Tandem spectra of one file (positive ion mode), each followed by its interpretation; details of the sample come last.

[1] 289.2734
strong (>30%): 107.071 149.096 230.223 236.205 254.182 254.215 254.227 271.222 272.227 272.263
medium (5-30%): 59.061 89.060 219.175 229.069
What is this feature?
Ion formula C17H37O3+; adduct and structure open. A better scan would help confirm this. Retention time: 145 s.

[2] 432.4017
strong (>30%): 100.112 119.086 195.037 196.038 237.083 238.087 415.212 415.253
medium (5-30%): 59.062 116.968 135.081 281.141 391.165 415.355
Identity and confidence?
Small ions: 119.086 C9H11+, 100.112 C6H14N+. No confident formula. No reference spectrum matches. Retention time: 147 s.

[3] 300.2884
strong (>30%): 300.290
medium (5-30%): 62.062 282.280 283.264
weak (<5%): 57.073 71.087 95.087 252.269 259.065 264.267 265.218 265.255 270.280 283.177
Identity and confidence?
[M+H]+ of C18H37NO2; a weak lead is Palmitoylethanolamide, CCCCCCCCCCCCCCCC(=O)NCCO or something close to it. (p = 0.53). Retention time: 148 s.
Assigned peaks: m/z 252.269 C17H34N+ (loss of CH4O2); m/z 265.255 C18H33O+ (loss of H2O + NH3); m/z 270.280 C17H36NO+ (loss of CH2O); m/z 282.280 C18H36NO+ (loss of H2O); m/z 283.264 C18H35O2+ (loss of NH3); m/z 300.290 C18H38NO2+ (precursor)
Structure candidates for C18H37NO2 [M+H]+, most likely first: Palmitoylethanolamide, CCCCCCCCCCCCCCCC(=O)NCCO: 0.53; not listed: 0.47

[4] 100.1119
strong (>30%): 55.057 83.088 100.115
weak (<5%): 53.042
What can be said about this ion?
Tentative composition C6H14N+. A better scan would help confirm this. Retention time: 150 s.

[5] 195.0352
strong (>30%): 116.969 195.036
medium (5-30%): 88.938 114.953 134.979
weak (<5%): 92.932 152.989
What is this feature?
Reads as inorganic or metal-containing ion. (p = 0.80). Retention time: 150 s.

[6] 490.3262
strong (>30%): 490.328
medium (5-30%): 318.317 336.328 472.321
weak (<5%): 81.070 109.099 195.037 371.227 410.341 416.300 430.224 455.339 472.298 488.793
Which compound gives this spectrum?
Small ions: 81.070 C6H9+. Tentative formulas, best first: C25H49NO6P+ (71% of fragment height). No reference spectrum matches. Retention time: 151 s.

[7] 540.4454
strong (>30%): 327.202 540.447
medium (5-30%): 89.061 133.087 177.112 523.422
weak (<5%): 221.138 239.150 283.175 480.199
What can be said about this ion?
C28H62NO8+; most likely C28H58O8 as [M+NH4]+. No structure assigned. (p = 0.87). Retention time: 151 s.
Assigned peaks: m/z 283.175 C12H27O7+; m/z 327.202 C14H31O8+; m/z 523.422 C28H59O8+ (loss of NH3); m/z 540.447 C28H62NO8+ (precursor)
Structure candidates for C28H58O8 [M+NH4]+, most likely first: CCCCCCCCCCCCCCOCCOCCOCCOCCOCCOCCOCCO: 0.26; CCCCCCCCCCCCC(C)OCCOCCOCCOCCOCCOCCOCCO (in silico): 0.06; not listed: 0.68

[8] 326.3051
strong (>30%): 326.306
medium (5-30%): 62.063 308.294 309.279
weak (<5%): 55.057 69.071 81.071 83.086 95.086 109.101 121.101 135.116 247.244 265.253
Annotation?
Ion formula C20H40NO2+; adduct and structure open. Class: Organonitrogen compounds. (p = 1.00). Retention time: 155 s.
Assigned peaks: m/z 81.071 C6H9+; m/z 83.086 C6H11+; m/z 95.086 C7H11+; m/z 109.101 C8H13+; m/z 121.101 C9H13+; m/z 247.244 C18H31+ (loss of C2H9NO2); m/z 265.253 C18H33O+ (loss of C2H7NO); m/z 308.294 C20H38NO+ (loss of H2O); m/z 309.279 C20H37O2+ (loss of NH3); m/z 326.306 C20H40NO2+ (precursor)

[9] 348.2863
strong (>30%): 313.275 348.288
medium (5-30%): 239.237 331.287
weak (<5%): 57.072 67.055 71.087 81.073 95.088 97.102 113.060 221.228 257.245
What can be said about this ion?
Tentatively the lipid NAE 18:1 (C20H39NO2, [M+Na]+). This ion alone may not settle the call. (p = 0.63). Retention time: 157 s.
Assigned peaks: m/z 113.060 C6H9O2+; m/z 239.237 C16H31O+; m/z 348.288 C20H39NNaO2+ (precursor)

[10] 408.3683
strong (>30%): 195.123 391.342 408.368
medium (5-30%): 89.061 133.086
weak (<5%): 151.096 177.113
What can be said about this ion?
[M+NH4]+ of C22H46O5; a weak lead is 2-[2-[2-(2-tetradecoxyethoxy)ethoxy]ethoxy]ethanol, CCCCCCCCCCCCCCOCCOCCOCCOCCO or something close to it. Class: Organooxygen compounds. (p = 0.51). Retention time: 160 s.
Assigned peaks: m/z 195.123 C8H19O5+; m/z 391.342 C22H47O5+ (loss of NH3); m/z 408.368 C22H50NO5+ (precursor)
Structure candidates for C22H46O5 [M+NH4]+, most likely first: 2-[2-[2-(2-tetradecoxyethoxy)ethoxy]ethoxy]ethanol, CCCCCCCCCCCCCCOCCOCCOCCOCCO: 0.51; not listed: 0.49

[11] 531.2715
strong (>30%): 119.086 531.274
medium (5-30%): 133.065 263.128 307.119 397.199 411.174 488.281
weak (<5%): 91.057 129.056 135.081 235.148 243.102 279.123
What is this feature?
Tentative composition C33H39O6+. This ion alone may not settle the call. (p = 0.58). Retention time: 160 s.
Assigned peaks: m/z 119.086 C9H11+; m/z 133.065 C9H9O+; m/z 135.081 C9H11O+; m/z 235.148 C18H19+; m/z 243.102 C15H15O3+; m/z 263.128 C15H19O4+; m/z 279.123 C15H19O5+; m/z 307.119 C16H19O6+; m/z 531.274 C33H39O6+ (precursor)

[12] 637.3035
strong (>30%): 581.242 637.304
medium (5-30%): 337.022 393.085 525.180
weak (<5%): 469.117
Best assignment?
Tentative composition C33H51O8P2+. This ion alone may not settle the call. (p = 0.76). Retention time: 161 s.
Assigned peaks: m/z 393.085 C15H23O8P2+; m/z 469.117 C21H27O8P2+; m/z 525.180 C25H35O8P2+; m/z 581.242 C29H43O8P2+ (loss of C4H8); m/z 637.304 C33H51O8P2+ (precursor)

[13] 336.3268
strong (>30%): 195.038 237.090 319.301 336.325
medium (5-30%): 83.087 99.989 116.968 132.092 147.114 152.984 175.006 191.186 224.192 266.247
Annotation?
Tentative composition C22H42NO+. A better scan would help confirm this. Retention time: 163 s.

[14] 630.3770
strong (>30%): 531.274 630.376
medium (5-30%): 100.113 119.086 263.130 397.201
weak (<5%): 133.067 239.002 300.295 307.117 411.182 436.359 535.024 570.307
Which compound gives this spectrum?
Small ions: 119.086 C9H11+, 100.113 C6H14N+. No confident formula. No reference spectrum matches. Retention time: 164 s.

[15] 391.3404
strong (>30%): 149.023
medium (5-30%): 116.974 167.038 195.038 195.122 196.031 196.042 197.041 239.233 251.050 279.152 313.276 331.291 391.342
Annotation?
Ion formula C22H47O5+; adduct and structure open. A better scan would help confirm this. Retention time: 165 s.

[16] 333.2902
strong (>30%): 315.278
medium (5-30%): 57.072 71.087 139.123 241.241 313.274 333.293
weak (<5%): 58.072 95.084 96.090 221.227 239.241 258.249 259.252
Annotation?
Tentative formulas, best first: C21H37N2O+ (49% of fragment height). Top candidate: [M+H]+ of C21H36N2O. Under C21H37N2O+: fragment formulas: 315.278 C21H35N2+, 139.123 C8H15N2+, 71.087 C5H11+. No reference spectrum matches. Retention time: 168 s.

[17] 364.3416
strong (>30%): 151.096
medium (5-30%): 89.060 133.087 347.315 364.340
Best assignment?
[M+NH4]+ of C20H42O4; a weak lead is 2-[2-(2-tetradecoxyethoxy)ethoxy]ethanol, CCCCCCCCCCCCCCOCCOCCOCCO or something close to it. Class: Organooxygen compounds. (p = 0.59). Retention time: 168 s.
Assigned peaks: m/z 151.096 C6H15O4+; m/z 347.315 C20H43O4+ (loss of NH3); m/z 364.340 C20H46NO4+ (precursor)
Structure candidates for C20H42O4 [M+NH4]+, most likely first: 2-[2-(2-tetradecoxyethoxy)ethoxy]ethanol, CCCCCCCCCCCCCCOCCOCCOCCO: 0.59; not listed: 0.41

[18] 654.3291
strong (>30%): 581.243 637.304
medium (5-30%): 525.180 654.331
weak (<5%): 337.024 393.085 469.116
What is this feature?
Tentatively CC(C)(C)c1ccc(OP2(=O)OCC3(CO2)COP(=O)(Oc2ccc(C(C)(C)C)cc2C(C)(C)C)OC3)c(C(C)(C)C)c1 (C33H50O8P2, [M+NH4]+). (p = 0.63). Retention time: 169 s.
Assigned peaks: m/z 525.180 C25H35O8P2+; m/z 581.243 C29H43O8P2+ (loss of C4H11N); m/z 637.304 C33H51O8P2+ (loss of NH3); m/z 654.331 C33H54NO8P2+ (precursor)
Structure candidates for C33H50O8P2 [M+NH4]+, most likely first: CC(C)(C)c1ccc(OP2(=O)OCC3(CO2)COP(=O)(Oc2ccc(C(C)(C)C)cc2C(C)(C)C)OC3)c(C(C)(C)C)c1: 0.63; not listed: 0.37

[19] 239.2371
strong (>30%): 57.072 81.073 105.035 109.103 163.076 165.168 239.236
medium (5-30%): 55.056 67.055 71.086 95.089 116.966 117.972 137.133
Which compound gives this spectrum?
Ion formula C16H31O+; adduct and structure open. A better scan would help confirm this. Some main peaks are unassigned, so the spectrum may be mixed. Retention time: 170 s.

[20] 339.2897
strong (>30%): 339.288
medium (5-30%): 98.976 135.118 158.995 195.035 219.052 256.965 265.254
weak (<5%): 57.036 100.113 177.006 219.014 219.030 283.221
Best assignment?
Small ions: 135.118 C10H15+, 100.113 C6H14N+. No confident formula. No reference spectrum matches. Retention time: 178 s.

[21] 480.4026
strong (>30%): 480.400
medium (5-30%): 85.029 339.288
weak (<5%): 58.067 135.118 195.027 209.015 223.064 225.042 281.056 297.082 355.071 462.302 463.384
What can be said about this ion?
Small ions: 135.118 C10H15+, 85.029 C4H5O2+. Tentative formulas, best first: C29H54NO4+ (40% of fragment height). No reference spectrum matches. Retention time: 178 s.

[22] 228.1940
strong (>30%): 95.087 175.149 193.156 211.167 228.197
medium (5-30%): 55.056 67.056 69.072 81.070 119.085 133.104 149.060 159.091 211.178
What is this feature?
Ion formula C13H26NO2+; adduct and structure open. A better scan would help confirm this. Retention time: 188 s.

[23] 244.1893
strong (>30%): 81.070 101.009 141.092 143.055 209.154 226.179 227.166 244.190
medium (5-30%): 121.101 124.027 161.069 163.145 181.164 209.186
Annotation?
Tentative composition C13H26NO3+. Retention time: 188 s.

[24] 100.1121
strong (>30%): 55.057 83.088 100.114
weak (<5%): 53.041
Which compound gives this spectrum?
Ion formula C6H14N+; adduct and structure open. A better scan would help confirm this. Retention time: 190 s.

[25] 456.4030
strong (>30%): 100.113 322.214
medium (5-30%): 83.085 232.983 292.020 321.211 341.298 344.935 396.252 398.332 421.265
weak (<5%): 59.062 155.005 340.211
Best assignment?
Small ions: 100.113 C6H14N+, 83.085 C6H11+. No confident formula. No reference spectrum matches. Retention time: 191 s.

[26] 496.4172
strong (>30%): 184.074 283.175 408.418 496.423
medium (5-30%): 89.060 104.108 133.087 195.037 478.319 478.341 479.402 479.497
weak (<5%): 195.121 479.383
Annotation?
Small ions: 104.108 C5H14NO+, 89.060 C4H9O2+. Often a marker: 89.060 (polyethylene glycol unit); isomers are possible. No confident formula. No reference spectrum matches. Retention time: 192 s.

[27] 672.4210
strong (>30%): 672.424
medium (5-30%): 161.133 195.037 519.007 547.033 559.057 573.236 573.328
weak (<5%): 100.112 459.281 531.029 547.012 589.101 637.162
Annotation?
Small ions: 161.133 C12H17+, 100.112 C6H14N+. No confident formula. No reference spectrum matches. Retention time: 192 s.

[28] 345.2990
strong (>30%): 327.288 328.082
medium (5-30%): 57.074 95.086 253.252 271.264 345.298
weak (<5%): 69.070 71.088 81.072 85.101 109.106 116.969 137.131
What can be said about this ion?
C20H41O4+; most likely C20H40O4 as [M+H]+. No structure assigned. Class: Glycerolipids. A better scan would help confirm this. (p = 0.87). Retention time: 193 s.
Assigned peaks: m/z 85.101 C6H13+; m/z 95.086 C7H11+; m/z 253.252 C17H33O+ (loss of C3H8O3); m/z 271.264 C17H35O2+ (loss of C3H6O2); m/z 327.288 C20H39O3+ (loss of H2O); m/z 345.298 C20H41O4+ (precursor)

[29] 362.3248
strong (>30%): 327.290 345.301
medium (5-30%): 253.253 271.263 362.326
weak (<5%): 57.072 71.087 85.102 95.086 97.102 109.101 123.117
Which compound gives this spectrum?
Likely the lipid MG 17:0 (C20H40O4, [M+NH4]+). (p = 0.83). Retention time: 193 s.
Assigned peaks: m/z 95.086 C7H11+; m/z 253.253 C17H33O+; m/z 271.263 C17H35O2+ (loss of C3H9NO2); m/z 327.290 C20H39O3+ (loss of H2O + NH3); m/z 345.301 C20H41O4+ (loss of NH3); m/z 362.326 C20H44NO4+ (precursor)

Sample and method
Source: Mus musculus
Sample metadata: material: sciatic nerve; method: QTOF positive mode; treatment: control diet; time: 36 weeks of age; genotype: db/+ heterozygote; strain: BKS (C57BLKS/J)
Title: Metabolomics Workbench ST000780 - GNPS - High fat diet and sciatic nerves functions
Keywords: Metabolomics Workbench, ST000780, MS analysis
